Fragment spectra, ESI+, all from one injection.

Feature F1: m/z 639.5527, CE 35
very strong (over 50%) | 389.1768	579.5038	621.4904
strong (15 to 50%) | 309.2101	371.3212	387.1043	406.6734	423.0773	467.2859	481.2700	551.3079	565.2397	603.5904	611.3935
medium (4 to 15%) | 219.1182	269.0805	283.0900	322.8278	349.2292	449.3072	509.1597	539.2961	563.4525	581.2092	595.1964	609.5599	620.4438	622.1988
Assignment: Ion formula probably C39H75O6+. This scan alone may not settle the call. Much of the strong signal is not assigned to this ion. Elutes at 95.9 min.

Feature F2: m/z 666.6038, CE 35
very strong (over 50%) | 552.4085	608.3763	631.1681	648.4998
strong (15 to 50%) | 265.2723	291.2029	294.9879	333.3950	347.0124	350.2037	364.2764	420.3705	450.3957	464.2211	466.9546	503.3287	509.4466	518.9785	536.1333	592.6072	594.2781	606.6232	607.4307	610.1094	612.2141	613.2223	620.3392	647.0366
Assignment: Ion formula probably C41H80NO5+. This scan alone may not settle the call. Much of the strong signal is not assigned to this ion. Elutes at 95.9 min.

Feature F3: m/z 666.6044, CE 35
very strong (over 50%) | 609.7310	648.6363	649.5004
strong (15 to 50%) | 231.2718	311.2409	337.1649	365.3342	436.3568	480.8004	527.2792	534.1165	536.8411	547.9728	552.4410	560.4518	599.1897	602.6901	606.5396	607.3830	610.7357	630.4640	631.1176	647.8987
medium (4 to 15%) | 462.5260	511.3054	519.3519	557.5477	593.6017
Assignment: Ion formula probably C41H80NO5+. This scan alone may not settle the call. Much of the strong signal is not assigned to this ion. Elutes at 95.9 min.

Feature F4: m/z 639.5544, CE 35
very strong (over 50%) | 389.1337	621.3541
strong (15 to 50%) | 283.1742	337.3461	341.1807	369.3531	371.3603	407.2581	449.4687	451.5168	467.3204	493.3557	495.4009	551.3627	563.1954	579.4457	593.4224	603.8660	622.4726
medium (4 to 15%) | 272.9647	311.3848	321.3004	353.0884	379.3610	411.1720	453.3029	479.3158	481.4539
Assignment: Ion formula probably C39H75O6+. This scan alone may not settle the call. Much of the strong signal is not assigned to this ion. Elutes at 96.0 min.

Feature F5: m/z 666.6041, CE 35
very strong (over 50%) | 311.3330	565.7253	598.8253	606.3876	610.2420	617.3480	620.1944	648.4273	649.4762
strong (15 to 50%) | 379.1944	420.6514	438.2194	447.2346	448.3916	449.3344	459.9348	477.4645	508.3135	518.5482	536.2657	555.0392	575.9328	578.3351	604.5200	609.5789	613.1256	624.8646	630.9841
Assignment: Ion formula probably C41H80NO5+. This scan alone may not settle the call. Much of the strong signal is not assigned to this ion. Elutes at 96.0 min.

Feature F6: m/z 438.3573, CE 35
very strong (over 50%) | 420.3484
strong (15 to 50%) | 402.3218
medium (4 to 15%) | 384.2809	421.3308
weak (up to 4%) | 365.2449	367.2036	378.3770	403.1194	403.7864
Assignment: Ion formula probably C26H48NO4+. Confidence 0.84. The spectrum may be mixed. Elutes at 96.0 min.
Annotated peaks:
  420.3484: C26H46NO3+ (loss of H2O)
  421.3308: C26H45O4+ (loss of NH3)

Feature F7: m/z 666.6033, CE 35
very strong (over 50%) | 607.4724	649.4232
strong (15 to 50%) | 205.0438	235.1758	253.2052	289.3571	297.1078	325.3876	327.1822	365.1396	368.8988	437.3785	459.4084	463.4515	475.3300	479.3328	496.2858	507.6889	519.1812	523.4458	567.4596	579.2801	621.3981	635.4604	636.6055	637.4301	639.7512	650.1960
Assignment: Ion formula probably C41H80NO5+. This scan alone may not settle the call. Much of the strong signal is not assigned to this ion. Elutes at 96.1 min.

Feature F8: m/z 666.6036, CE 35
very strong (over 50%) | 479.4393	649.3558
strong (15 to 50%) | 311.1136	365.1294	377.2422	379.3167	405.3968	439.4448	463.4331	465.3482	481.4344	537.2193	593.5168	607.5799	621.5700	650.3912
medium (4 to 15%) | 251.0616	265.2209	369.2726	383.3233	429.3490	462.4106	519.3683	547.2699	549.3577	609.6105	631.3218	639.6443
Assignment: Ion formula probably C41H80NO5+. This scan alone may not settle the call. Much of the strong signal is not assigned to this ion. Elutes at 96.2 min.

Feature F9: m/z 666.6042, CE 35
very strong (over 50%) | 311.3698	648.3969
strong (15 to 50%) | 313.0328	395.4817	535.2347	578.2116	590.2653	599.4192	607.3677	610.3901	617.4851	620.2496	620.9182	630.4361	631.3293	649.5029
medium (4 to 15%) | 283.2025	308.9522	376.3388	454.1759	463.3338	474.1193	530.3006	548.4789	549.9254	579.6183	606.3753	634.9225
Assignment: Ion formula probably C41H80NO5+. This scan alone may not settle the call. Much of the strong signal is not assigned to this ion. Elutes at 96.3 min.

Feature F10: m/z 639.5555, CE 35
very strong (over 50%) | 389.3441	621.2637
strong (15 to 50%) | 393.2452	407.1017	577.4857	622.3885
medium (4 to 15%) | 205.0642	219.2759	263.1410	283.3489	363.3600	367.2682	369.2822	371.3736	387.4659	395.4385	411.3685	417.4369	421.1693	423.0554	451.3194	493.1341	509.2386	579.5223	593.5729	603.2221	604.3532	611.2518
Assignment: Ion formula probably C39H75O6+. This scan alone may not settle the call. Much of the strong signal is not assigned to this ion. Elutes at 96.3 min.

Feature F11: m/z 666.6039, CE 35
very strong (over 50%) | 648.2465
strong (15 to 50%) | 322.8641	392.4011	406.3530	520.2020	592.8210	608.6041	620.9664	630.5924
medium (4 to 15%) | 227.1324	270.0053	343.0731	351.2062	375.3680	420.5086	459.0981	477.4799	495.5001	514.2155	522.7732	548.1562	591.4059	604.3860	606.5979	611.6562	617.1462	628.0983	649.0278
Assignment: Ion formula probably C41H80NO5+. This scan alone may not settle the call. Much of the strong signal is not assigned to this ion. Elutes at 96.4 min.

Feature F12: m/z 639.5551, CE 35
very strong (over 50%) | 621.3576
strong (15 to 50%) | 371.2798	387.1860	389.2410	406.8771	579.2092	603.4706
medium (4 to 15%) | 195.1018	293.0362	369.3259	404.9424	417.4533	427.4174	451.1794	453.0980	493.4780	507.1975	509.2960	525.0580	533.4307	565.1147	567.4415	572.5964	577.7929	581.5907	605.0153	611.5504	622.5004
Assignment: Ion formula probably C39H75O6+. This scan alone may not settle the call. Much of the strong signal is not assigned to this ion. Elutes at 96.4 min.

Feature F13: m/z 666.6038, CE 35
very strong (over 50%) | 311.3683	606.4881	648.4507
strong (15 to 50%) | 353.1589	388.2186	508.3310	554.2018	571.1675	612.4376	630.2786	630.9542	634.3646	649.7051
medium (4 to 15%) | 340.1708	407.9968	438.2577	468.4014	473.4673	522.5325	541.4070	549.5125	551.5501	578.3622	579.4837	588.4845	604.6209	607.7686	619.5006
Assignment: Ion formula probably C41H80NO5+. This scan alone may not settle the call. Much of the strong signal is not assigned to this ion. Elutes at 96.4 min.

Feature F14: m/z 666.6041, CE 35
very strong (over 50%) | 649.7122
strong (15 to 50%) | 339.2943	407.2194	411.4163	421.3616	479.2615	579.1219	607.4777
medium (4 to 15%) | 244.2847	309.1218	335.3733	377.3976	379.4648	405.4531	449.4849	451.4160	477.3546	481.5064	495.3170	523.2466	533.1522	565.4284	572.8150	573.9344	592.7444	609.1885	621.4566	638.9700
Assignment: Ion formula probably C41H80NO5+. This scan alone may not settle the call. Much of the strong signal is not assigned to this ion. Elutes at 96.6 min.

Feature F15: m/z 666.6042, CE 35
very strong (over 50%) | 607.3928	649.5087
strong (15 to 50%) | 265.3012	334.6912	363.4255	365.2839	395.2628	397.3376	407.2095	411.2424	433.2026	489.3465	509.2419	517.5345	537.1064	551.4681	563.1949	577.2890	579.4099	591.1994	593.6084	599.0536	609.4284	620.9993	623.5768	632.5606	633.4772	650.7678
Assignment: Ion formula probably C41H80NO5+. This scan alone may not settle the call. Much of the strong signal is not assigned to this ion. Elutes at 96.6 min.

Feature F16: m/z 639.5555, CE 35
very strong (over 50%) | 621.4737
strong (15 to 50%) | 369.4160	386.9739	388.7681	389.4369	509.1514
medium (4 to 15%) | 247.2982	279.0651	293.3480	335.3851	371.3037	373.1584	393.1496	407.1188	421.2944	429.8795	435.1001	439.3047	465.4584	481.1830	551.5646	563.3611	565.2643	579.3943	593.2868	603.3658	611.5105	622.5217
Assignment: Ion formula probably C39H75O6+. This scan alone may not settle the call. Much of the strong signal is not assigned to this ion. Elutes at 96.8 min.

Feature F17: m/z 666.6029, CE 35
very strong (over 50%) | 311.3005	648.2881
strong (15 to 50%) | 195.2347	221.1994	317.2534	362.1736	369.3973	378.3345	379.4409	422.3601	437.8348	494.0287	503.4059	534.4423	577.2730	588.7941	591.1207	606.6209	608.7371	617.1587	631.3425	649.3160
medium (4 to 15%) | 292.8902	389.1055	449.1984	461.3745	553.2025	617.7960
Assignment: Ion formula probably C41H80NO5+. Much of the strong signal is not assigned to this ion. Elutes at 96.8 min.

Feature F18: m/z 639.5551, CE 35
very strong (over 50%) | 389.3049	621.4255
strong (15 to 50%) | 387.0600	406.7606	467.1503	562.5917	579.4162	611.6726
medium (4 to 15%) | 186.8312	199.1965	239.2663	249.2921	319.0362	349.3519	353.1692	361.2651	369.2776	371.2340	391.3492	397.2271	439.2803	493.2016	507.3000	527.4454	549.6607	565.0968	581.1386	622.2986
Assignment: Ion formula probably C39H75O6+. This scan alone may not settle the call. Much of the strong signal is not assigned to this ion. Elutes at 96.8 min.

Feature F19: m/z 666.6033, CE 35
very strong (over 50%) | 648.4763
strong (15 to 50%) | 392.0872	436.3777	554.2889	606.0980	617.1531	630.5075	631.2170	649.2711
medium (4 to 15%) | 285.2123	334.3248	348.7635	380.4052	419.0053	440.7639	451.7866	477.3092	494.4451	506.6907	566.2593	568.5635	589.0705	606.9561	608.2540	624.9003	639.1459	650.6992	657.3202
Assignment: Ion formula probably C41H80NO5+. This scan alone may not settle the call. Much of the strong signal is not assigned to this ion. Elutes at 96.8 min.

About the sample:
Instrument: LTQ-FT (Thermo Fisher Scientific)
Sample metadata: blank or medium control
Project: LC-MS analysis of parsley
